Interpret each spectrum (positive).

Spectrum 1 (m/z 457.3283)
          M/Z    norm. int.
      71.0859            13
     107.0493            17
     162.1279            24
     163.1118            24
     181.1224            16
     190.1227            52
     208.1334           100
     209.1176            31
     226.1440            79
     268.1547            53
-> Small ions: 163.1118 C11H15O+, 162.1279 C11H16N+, 107.0493 C7H7O+, 71.0859 C5H11+. Ranked ion formulas (unconfirmed): C24H45N2O6+ 0.27. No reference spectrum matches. Elutes at 6.1 min.

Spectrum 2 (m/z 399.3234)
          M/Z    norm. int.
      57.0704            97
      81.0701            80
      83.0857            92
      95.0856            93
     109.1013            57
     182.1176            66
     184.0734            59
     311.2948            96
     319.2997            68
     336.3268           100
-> Small ions: 109.1013 C8H13+, 95.0856 C7H11+, 83.0857 C6H11+, 81.0701 C6H9+, 57.0704 C4H9+. Ranked ion formulas (unconfirmed): C22H43N2O4+ 0.16. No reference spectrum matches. Elutes at 6.0 min.

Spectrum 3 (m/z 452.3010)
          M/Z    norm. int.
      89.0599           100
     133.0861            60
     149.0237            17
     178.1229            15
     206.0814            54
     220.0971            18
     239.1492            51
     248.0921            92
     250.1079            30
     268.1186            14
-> Ranked ion formulas (unconfirmed): C25H42NO6+ 0.88. If C25H42NO6+: assigned ions: 268.1186 C13H18NO5+, 250.1079 C13H16NO4+, 248.0921 C13H14NO4+, 239.1492 C10H23O6+, 220.0971 C12H14NO3+, 206.0814 C11H12NO3+, 178.1229 C11H16NO+, 149.0237 C8H5O3+. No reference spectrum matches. Elutes at 6.4 min.

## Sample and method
Organism or sample type: Mus musculus
Acquired on: Q Exactive
Run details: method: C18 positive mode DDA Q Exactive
Title: Maternal Infant Mouse Antibiotics
Repository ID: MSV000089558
